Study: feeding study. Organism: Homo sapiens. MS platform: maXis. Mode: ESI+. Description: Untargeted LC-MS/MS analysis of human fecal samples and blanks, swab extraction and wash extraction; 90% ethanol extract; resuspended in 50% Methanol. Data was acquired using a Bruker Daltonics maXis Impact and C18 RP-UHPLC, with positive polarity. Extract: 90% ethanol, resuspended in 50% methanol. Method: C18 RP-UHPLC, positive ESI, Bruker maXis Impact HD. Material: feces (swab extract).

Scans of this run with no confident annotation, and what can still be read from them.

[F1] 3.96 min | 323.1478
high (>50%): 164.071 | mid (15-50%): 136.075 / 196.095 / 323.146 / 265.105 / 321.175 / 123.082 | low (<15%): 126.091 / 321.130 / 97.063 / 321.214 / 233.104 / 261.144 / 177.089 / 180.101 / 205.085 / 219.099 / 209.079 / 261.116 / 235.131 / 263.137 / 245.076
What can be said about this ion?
Ion formula probably C15H24NaO6+. The call may need more than this one scan.

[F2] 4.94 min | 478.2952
high (>50%): 380.329 [C27H42N+ loss of H2O4S] | mid (15-50%): 398.339 [C27H44NO+ loss of SO3] / 381.332 / 478.296 [C27H44NO4S+ precursor] | low (<15%): 399.345 / 382.339 / 137.058 / 209.077 / 123.079 / 400.339
What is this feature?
Ion formula probably C27H44NO4S+.

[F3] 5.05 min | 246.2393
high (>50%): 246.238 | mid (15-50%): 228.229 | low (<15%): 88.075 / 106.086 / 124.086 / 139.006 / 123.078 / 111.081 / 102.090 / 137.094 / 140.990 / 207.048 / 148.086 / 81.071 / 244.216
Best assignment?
Losses from the precursor: H2O to 228.229. No confident formula. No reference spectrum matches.

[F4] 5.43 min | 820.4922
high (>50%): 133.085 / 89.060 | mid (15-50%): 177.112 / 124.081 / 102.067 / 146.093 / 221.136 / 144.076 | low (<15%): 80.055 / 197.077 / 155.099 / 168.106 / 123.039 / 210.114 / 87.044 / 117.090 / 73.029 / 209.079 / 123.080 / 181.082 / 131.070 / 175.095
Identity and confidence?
By mass alone: 89.060 C4H9O2+, 87.044 C4H7O2+, 73.029 C3H5O2+. Commonly read as 89.060 (polyethylene glycol unit), though other structures fit. No confident formula. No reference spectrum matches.

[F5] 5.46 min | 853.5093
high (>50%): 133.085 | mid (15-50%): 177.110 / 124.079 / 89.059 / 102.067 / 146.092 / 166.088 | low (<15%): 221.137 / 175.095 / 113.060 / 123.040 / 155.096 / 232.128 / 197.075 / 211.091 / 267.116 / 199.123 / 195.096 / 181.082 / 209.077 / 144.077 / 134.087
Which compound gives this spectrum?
By mass alone: 89.059 C4H9O2+. Commonly read as 89.059 (polyethylene glycol unit), though other structures fit. No confident formula. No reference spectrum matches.

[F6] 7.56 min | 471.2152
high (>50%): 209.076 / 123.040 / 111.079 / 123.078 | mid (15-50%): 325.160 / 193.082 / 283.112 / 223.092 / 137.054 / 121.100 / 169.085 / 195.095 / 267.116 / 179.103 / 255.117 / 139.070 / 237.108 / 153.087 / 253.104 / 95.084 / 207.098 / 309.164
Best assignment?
Losses from the precursor: C6H10O4 to 325.160, C6H10O5 to 309.164. No confident formula. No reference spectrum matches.

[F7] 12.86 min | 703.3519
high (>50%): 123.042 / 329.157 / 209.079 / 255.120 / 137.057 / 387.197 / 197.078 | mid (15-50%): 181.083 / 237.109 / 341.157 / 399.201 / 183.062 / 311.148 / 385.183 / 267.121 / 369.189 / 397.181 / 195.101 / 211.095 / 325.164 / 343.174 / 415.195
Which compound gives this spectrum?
Tentative formulas, best first: C32H56NaO15+ 0.10. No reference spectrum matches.
